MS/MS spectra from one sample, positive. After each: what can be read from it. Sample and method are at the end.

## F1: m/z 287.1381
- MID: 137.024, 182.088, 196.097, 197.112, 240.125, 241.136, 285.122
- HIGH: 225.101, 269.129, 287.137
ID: Main product ions: 269.129 C16H17N2O2+, 225.101 C14H13N2O+, 196.097 C10H14NO3+, 137.024 C7H5O3+. Ion C16H19N2O3+, likely [M+H]+ of C16H18N2O3; structure open. Eluted at 2.9 min.

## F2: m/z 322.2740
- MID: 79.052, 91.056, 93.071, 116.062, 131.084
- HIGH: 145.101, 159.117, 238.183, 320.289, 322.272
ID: Ion formula C20H36NO2+; adduct and structure open. Some main peaks are unassigned, so the spectrum may be mixed. Eluted at 3.6 min.

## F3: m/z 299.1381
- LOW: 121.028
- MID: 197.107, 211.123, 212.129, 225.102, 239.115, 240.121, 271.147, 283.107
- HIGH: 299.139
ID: Main product ions: 283.107 C16H15N2O3+, 225.102 C14H13N2O+, 211.123 C14H15N2+. Best ion formula, uncertain: C17H19N2O3+. Eluted at 2.8 min.

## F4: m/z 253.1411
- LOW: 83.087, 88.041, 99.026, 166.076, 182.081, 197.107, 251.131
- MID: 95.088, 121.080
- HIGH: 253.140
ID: Best ion formula, uncertain: C12H22NaO4+. This ion alone may not settle the call. Eluted at 2.9 min.

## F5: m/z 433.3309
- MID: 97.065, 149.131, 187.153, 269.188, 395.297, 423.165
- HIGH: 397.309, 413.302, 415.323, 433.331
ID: Mass differences fit 2 H2O to 397.309. Ion formula C27H45O4+; adduct and structure open. Eluted at 3.4 min.

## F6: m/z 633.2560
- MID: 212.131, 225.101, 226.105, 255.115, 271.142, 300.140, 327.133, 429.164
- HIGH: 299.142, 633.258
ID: Formula candidates: C36H38N2NaO7+ (score 0.31, explains 91%). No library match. Eluted at 3.3 min.

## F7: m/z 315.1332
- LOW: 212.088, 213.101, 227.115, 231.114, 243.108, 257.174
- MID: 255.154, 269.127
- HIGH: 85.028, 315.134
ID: Mass differences fit CH2O2 to 269.127. Ion C17H19N2O4+, likely [M+H]+ of C17H18N2O4; structure open. Eluted at 3.1 min.

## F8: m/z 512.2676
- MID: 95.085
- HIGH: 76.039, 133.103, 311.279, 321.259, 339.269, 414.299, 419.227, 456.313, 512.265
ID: Best ion formula, uncertain: C26H42NO7S+. Eluted at 3.0 min.
Structure candidates, most likely first: 26% CC(CCC(=O)NCC(=O)O)C1CCC2C3CC=C4CC(OS(=O)(=O)O)CCC4(C)C3CCC12C as [M+H]+; 5% CC(CCC(=O)NCC(=O)O)C1CCC2C3C(O)CC4CC(OS(=O)(=O)O)CCC4(C)C3CCC12C as [M+H-H2O]+; 69% not listed

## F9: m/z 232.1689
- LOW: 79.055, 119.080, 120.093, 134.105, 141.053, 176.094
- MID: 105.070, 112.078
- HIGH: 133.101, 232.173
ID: Low-mass fragments fit 133.101 C10H13+, 105.070 C8H9+. Formula candidates: C15H22NO+ (score 0.55, explains 35%). The first would be C15H21NO as [M+H]+. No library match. Eluted at 3.5 min.

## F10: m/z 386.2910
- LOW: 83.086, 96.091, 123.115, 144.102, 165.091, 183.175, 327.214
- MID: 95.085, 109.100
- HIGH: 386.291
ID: Ion C21H40NO5+, likely [M+H]+ of C21H39NO5; structure open. Eluted at 3.8 min.

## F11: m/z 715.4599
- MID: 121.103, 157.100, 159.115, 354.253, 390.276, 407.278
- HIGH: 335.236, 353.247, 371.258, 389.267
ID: Low-mass fragments fit 157.100 C12H13+. Formula: undetermined. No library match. Eluted at 3.7 min.

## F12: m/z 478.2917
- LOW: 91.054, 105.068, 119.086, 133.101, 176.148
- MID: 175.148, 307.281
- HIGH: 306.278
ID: [M+H]+ of C23H44NO7P; a weak lead is GP-NAE 18:2, CCCCCC=CCC=CCCCCCCCC(=O)NCCOP(=O)(O)OCC(O)CO or something close to it. Likely class: Glycerophospholipids. Eluted at 3.6 min.
Structure candidates for C23H44NO7P [M+H]+, most likely first: 63% GP-NAE 18:2, CCCCCC=CCC=CCCCCCCCC(=O)NCCOP(=O)(O)OCC(O)CO; 37% not listed

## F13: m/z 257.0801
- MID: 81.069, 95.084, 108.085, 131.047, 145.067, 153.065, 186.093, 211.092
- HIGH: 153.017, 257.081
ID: [M+H]+ of C15H12O4; a weak lead is Pinocembrin, O=C1CC(c2ccccc2)Oc2cc(O)cc(O)c21 or something close to it. Eluted at 3.7 min.

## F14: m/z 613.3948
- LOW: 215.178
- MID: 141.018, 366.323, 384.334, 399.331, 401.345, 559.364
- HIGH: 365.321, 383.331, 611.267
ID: Mass differences fit 3 H2O to 559.364. Ion formula C33H57O10+; adduct and structure open. A better scan would help confirm this. Eluted at 3.3 min.

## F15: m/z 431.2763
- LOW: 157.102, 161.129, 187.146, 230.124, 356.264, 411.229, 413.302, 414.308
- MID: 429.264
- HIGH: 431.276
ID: Best ion formula, uncertain: C24H40NaO5+. Eluted at 3.2 min.

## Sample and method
Organism or sample type: Homo sapiens
Acquired on: maXis
This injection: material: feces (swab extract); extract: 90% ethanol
Study: AMG 500 09202016
Tags: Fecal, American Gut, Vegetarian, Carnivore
